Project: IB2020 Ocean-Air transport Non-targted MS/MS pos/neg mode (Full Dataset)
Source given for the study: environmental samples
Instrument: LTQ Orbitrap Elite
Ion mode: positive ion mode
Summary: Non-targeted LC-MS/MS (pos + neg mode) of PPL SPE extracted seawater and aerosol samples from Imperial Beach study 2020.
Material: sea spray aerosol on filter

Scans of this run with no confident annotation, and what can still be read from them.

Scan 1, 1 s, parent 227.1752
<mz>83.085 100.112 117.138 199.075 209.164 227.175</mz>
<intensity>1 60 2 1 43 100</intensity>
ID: [M+H]+ of C12H22N2O2; best candidate, uncertain: 1,8-diazacyclotetradecane-2,7-dione, O=C1CCCCC(=O)NCCCCCCN1.
Fragment ions: 100.112: C6H14N+; 209.164: C12H21N2O+ loss of H2O; 227.175: C12H23N2O2+ (precursor)
Ranked candidates for C12H22N2O2 [M+H]+: 1,8-diazacyclotetradecane-2,7-dione, O=C1CCCCC(=O)NCCCCCCN1: 64%; something else: 36%

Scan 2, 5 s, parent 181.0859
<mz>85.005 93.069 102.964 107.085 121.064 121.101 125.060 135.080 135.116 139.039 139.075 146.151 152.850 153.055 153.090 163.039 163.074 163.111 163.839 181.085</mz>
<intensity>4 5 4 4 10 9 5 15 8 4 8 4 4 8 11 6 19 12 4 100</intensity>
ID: C10H13O3+; most likely C10H12O3 as [M+H]+. No structure assigned.
Fragment ions: 93.069: C7H9+ loss of C3H4O3; 107.085: C8H11+ loss of C2H2O3; 121.064: C8H9O+ loss of C2H4O2; 125.060: C7H9O2+ loss of C3H4O; 135.080: C9H11O+ loss of CH2O2; 139.039: C7H7O3+ loss of C3H6; 139.075: C8H11O2+ loss of C2H2O; 153.055: C8H9O3+ loss of C2H4; 153.090: C9H13O2+ loss of CO; 163.074: C10H11O2+ loss of H2O; 181.085: C10H13O3+ (precursor)

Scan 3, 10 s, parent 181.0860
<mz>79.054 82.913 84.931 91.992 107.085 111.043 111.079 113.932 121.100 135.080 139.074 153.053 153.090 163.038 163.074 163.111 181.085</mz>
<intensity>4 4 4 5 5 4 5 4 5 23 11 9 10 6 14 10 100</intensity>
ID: C10H13O3+; most likely C10H12O3 as [M+H]+. No structure assigned.
Fragment ions: 79.054: C6H7+; 107.085: C8H11+ loss of C2H2O3; 111.043: C6H7O2+ loss of C4H6O; 111.079: C7H11O+ loss of C3H2O2; 135.080: C9H11O+ loss of CH2O2; 139.074: C8H11O2+ loss of C2H2O; 153.053: C8H9O3+ loss of C2H4; 153.090: C9H13O2+ loss of CO; 163.074: C10H11O2+ loss of H2O; 181.085: C10H13O3+ (precursor)

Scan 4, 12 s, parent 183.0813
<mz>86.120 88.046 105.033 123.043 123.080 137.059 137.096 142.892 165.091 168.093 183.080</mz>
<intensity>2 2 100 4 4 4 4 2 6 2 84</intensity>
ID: Likely Benzophenone, O=C(c1ccccc1)c1ccccc1 (C13H10O, [M+H]+). Class: Benzene and substituted derivatives.
Fragment ions: 105.033: C7H5O+ benzoyl; 183.080: C13H11O+ (precursor)
Ranked candidates for C13H10O [M+H]+: Benzophenone, O=C(c1ccccc1)c1ccccc1: 86%; something else: 14%

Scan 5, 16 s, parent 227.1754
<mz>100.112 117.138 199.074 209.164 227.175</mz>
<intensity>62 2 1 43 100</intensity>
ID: [M+H]+ of C12H22N2O2; best candidate, uncertain: 1,8-diazacyclotetradecane-2,7-dione, O=C1CCCCC(=O)NCCCCCCN1.
Fragment ions: 100.112: C6H14N+; 209.164: C12H21N2O+ loss of H2O; 227.175: C12H23N2O2+ (precursor)
Ranked candidates for C12H22N2O2 [M+H]+: 1,8-diazacyclotetradecane-2,7-dione, O=C1CCCCC(=O)NCCCCCCN1: 64%; something else: 36%

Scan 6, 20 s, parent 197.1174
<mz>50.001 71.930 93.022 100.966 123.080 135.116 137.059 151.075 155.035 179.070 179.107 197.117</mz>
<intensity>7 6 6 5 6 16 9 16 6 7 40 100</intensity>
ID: [M+H]+ of C11H16O3; probably Loliolide, CC1(C)CC(O)CC2(C)OC(=O)C=C12 or a near isomer.
Fragment ions: 123.080: C8H11O+ loss of C3H6O2; 135.116: C10H15+ loss of CH2O3; 137.059: C8H9O2+ loss of C3H8O; 151.075: C9H11O2+ loss of C2H6O; 179.107: C11H15O2+ loss of H2O; 197.117: C11H17O3+ (precursor)
Ranked candidates for C11H16O3 [M+H]+: Loliolide, CC1(C)CC(O)CC2(C)OC(=O)C=C12: 43%; something else: 57%

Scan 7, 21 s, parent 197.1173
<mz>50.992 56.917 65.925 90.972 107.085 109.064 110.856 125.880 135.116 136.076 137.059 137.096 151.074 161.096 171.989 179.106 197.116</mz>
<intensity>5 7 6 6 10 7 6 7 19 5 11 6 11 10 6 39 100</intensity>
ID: [M+H]+ of C11H16O3; probably Loliolide, CC1(C)CC(O)CC2(C)OC(=O)C=C12 or a near isomer.
Fragment ions: 107.085: C8H11+ loss of C3H6O3; 109.064: C7H9O+ loss of C4H8O2; 135.116: C10H15+ loss of CH2O3; 137.059: C8H9O2+ loss of C3H8O; 137.096: C9H13O+ loss of C2H4O2; 151.074: C9H11O2+ loss of C2H6O; 161.096: C11H13O+ loss of 2 H2O; 179.106: C11H15O2+ loss of H2O; 197.116: C11H17O3+ (precursor)
Ranked candidates for C11H16O3 [M+H]+: Loliolide, CC1(C)CC(O)CC2(C)OC(=O)C=C12: 43%; something else: 57%

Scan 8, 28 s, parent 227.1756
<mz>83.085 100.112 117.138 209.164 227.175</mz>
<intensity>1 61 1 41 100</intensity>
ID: [M+H]+ of C12H22N2O2; best candidate, uncertain: 1,8-diazacyclotetradecane-2,7-dione, O=C1CCCCC(=O)NCCCCCCN1.
Fragment ions: 100.112: C6H14N+; 209.164: C12H21N2O+ loss of H2O; 227.175: C12H23N2O2+ (precursor)
Ranked candidates for C12H22N2O2 [M+H]+: 1,8-diazacyclotetradecane-2,7-dione, O=C1CCCCC(=O)NCCCCCCN1: 64%; something else: 36%

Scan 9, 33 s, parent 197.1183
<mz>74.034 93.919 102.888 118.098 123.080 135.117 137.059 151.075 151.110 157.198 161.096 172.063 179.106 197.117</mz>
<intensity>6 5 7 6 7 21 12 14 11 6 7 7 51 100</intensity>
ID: Neutral losses: H2O to 179.106, 2 H2O to 161.096, C2H6O to 151.075. By mass alone: 151.075 C9H11O2+, 135.117 C10H15+, 123.080 C8H11O+, 118.098 C4H12N3O+.

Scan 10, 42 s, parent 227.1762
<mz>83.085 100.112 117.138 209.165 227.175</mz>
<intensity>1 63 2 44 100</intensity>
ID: [M+H]+ of C12H22N2O2; best candidate, uncertain: 1,8-diazacyclotetradecane-2,7-dione, O=C1CCCCC(=O)NCCCCCCN1.
Fragment ions: 100.112: C6H14N+; 209.165: C12H21N2O+ loss of H2O; 227.175: C12H23N2O2+ (precursor)
Ranked candidates for C12H22N2O2 [M+H]+: 1,8-diazacyclotetradecane-2,7-dione, O=C1CCCCC(=O)NCCCCCCN1: 65%; something else: 35%

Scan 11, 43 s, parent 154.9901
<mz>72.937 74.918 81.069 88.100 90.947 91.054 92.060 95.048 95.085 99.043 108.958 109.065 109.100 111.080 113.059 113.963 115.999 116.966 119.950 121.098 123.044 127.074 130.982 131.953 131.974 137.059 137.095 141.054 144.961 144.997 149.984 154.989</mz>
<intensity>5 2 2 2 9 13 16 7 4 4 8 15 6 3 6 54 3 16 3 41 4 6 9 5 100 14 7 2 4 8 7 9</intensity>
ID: Reads as iron adduct ion (FeC4H7N2O+).

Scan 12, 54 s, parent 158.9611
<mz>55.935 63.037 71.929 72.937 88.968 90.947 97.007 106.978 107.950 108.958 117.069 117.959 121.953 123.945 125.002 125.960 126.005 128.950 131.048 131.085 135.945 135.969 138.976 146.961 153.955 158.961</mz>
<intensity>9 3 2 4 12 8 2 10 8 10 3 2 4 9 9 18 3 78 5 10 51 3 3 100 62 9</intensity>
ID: Reads as inorganic or metal-containing ion.

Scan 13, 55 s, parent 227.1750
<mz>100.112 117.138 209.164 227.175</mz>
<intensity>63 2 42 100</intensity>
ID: [M+H]+ of C12H22N2O2; best candidate, uncertain: 1,8-diazacyclotetradecane-2,7-dione, O=C1CCCCC(=O)NCCCCCCN1.
Fragment ions: 100.112: C6H14N+; 209.164: C12H21N2O+ loss of H2O; 227.175: C12H23N2O2+ (precursor)
Ranked candidates for C12H22N2O2 [M+H]+: 1,8-diazacyclotetradecane-2,7-dione, O=C1CCCCC(=O)NCCCCCCN1: 65%; something else: 35%

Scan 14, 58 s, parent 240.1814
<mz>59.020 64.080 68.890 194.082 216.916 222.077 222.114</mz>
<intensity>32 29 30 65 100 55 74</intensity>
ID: Ion formula probably C10H26NO5+. A better scan would help confirm this.

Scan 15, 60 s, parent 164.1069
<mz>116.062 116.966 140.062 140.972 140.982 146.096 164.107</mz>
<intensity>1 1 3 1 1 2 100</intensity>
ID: Ion formula probably C10H14NO+.

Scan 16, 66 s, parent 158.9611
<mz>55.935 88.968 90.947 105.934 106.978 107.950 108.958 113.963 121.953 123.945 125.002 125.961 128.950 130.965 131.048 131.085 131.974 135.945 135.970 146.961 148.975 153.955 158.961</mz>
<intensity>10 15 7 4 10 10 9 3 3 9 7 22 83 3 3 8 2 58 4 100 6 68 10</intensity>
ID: Reads as inorganic or metal-containing ion.
